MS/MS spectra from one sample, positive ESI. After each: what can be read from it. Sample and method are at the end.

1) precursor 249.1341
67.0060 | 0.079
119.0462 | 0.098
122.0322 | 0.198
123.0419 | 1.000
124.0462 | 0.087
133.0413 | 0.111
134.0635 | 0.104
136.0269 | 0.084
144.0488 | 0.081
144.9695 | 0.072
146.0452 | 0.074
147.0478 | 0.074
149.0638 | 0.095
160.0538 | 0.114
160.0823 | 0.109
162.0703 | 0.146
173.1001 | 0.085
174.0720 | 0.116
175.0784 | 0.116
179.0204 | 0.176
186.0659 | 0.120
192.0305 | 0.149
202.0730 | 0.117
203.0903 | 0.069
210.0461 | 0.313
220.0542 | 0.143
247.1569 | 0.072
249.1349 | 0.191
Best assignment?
Unassigned. RT = 0.8 min

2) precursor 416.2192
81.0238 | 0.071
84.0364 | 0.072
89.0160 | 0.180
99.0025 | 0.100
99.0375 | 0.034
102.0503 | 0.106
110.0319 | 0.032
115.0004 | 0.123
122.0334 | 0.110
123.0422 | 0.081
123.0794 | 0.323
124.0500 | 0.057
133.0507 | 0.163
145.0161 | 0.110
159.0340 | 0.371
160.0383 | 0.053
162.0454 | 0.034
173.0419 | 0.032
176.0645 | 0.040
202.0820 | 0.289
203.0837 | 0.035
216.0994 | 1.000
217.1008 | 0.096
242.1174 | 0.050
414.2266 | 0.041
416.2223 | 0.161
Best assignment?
Small ions: 133.0507 C6H5N4+, 124.0500 C5H6N3O+. RT = 2.4 min

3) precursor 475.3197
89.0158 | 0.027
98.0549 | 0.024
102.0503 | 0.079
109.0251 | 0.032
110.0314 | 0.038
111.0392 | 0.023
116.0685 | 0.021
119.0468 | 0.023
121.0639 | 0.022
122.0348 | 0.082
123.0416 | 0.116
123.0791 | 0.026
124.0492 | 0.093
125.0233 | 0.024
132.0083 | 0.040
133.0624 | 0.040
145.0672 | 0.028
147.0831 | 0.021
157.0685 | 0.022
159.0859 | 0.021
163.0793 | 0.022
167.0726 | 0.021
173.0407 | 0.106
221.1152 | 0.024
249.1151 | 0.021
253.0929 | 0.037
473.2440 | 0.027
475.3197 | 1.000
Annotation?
Best ion formula, uncertain: C30H44NaO3+. Another ion of the same compound would help confirm this. RT = 2.5 min

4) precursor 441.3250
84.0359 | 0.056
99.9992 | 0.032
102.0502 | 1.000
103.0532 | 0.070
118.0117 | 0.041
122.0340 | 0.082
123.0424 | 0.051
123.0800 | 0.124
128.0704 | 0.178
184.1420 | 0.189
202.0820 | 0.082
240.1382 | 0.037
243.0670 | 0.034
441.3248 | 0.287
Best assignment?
Small ions: 128.0704 C6H10NO2+, 123.0800 C8H11O+. RT = 2.5 min

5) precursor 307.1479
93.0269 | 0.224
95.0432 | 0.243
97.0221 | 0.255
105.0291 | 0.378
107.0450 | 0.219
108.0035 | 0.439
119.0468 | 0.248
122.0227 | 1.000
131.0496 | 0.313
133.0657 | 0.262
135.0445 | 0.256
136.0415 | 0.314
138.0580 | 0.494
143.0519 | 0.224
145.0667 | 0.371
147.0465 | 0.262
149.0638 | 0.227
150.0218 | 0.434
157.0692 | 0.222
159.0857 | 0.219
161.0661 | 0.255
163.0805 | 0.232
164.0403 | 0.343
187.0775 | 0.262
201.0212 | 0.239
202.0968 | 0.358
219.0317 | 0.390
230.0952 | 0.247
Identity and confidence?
No confident match or formula. RT = 2.6 min

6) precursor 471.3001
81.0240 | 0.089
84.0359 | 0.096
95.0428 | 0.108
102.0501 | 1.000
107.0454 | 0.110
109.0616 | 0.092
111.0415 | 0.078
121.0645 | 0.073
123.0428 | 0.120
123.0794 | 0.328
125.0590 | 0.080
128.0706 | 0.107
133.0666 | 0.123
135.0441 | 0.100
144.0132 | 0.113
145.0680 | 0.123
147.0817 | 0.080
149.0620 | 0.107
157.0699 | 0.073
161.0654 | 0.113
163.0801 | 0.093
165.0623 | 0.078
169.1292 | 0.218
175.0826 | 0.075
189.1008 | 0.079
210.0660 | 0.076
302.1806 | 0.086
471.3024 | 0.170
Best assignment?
Small ions: 128.0706 C6H10NO2+, 121.0645 C8H9O+. RT = 2.8 min

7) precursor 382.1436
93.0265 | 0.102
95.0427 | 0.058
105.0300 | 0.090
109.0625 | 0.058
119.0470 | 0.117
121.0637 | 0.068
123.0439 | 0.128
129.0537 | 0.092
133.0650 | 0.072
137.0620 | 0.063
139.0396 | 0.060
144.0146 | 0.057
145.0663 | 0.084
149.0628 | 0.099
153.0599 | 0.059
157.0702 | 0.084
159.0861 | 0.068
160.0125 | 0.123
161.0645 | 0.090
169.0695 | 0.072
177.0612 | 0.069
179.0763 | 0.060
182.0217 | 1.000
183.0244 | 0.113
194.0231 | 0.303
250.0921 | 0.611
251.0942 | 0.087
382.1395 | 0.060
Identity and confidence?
Unassigned. RT = 2.8 min

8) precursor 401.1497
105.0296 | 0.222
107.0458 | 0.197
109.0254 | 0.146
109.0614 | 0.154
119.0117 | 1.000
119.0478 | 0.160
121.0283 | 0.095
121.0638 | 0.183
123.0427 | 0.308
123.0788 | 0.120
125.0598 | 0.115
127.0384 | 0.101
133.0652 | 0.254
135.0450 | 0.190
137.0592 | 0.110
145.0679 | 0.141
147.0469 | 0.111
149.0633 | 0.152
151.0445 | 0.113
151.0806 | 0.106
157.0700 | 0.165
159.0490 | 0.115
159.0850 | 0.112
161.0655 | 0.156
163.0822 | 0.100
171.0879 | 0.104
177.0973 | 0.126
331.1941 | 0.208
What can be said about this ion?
Small ions: 171.0879 C6H11N4O2+, 125.0598 C7H9O2+. RT = 2.9 min

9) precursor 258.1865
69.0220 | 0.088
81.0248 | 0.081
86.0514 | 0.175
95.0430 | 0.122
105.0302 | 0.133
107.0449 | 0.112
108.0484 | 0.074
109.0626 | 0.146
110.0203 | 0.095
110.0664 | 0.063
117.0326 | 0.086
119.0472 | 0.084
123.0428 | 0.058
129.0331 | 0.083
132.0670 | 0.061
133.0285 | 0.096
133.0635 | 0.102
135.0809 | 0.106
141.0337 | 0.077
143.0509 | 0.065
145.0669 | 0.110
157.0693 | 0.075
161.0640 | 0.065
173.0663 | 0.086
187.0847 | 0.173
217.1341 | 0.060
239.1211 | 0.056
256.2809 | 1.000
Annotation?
Small ions: 135.0809 C9H11O+, 129.0331 C9H5O+. RT = 3.2 min

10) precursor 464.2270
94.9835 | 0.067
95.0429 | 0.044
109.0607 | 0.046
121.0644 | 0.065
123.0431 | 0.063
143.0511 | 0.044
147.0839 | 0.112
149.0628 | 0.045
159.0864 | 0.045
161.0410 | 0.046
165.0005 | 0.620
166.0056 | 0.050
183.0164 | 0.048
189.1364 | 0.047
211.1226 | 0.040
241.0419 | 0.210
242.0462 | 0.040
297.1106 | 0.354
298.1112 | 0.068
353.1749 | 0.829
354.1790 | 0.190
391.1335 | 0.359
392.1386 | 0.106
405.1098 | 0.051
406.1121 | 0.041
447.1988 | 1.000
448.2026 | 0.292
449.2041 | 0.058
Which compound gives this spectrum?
Precursor loses NH3 to 447.1988. Small ions: 121.0644 C8H9O+. RT = 3.3 min

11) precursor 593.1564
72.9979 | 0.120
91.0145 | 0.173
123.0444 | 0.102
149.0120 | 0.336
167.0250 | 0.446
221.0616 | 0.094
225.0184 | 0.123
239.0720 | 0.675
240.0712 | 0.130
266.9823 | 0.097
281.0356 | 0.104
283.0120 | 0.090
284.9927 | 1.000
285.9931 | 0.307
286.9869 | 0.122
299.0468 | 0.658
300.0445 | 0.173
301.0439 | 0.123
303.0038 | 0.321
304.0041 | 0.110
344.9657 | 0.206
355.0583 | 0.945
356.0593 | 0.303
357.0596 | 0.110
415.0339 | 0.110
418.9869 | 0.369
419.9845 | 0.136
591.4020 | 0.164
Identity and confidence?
No annotation. RT = 4.2 min

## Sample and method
Sample origin: Pseudo-nitzschia multistriata
Acquired on: impact HD
Study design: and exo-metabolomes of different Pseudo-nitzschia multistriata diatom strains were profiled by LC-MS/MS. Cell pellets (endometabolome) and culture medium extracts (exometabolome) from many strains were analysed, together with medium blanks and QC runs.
Sample metadata: material: culture supernatant (exometabolome); extract: methanol; C18 solid phase extraction
Dataset: Pseudo-nitzschia multistriata
